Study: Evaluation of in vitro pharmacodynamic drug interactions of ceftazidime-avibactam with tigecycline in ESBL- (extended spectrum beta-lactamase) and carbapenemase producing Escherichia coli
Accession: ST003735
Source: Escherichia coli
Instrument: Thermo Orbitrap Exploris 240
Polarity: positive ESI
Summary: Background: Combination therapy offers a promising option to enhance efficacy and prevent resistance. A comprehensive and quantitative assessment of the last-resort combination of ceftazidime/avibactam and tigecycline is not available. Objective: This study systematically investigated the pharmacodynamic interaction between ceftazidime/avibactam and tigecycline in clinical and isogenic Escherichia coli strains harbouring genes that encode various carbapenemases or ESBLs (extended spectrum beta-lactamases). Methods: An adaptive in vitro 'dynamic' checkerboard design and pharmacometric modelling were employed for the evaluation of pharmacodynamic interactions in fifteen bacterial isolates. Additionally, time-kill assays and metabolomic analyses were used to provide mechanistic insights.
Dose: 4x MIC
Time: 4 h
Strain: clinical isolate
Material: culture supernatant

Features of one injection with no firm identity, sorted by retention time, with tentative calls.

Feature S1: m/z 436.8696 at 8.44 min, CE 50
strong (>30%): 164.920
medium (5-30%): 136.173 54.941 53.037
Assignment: Reads as inorganic or metal-containing ion. Estimated probability 0.65.

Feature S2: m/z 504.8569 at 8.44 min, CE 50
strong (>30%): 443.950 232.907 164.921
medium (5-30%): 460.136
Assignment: Reads as inorganic or metal-containing ion. Estimated probability 0.65.

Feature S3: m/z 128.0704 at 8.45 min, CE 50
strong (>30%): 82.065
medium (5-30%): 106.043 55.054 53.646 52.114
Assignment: C6H10NO2+; most likely C6H9NO2 as [M+H]+. No structure assigned. Estimated probability 0.72.
Candidates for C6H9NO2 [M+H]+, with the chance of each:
  4-Methylene-proline, C=C1CNC(C(=O)O)C1 (9%)
  2,3,4,5-tetrahydropyridine-2-carboxylic acid, O=C(O)C1CCCC=N1 (8%)
  4-methyl-2-pyrroline-5-carboxylic acid, CC1C=CNC1C(=O)O (4%)
  Baikiain, O=C(O)C1CC=CCN1 (4%)
  not listed (75%)
Peak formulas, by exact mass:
  55.054: C4H7+ loss of C2H3NO2
  82.065: C5H8N+ loss of CH2O2
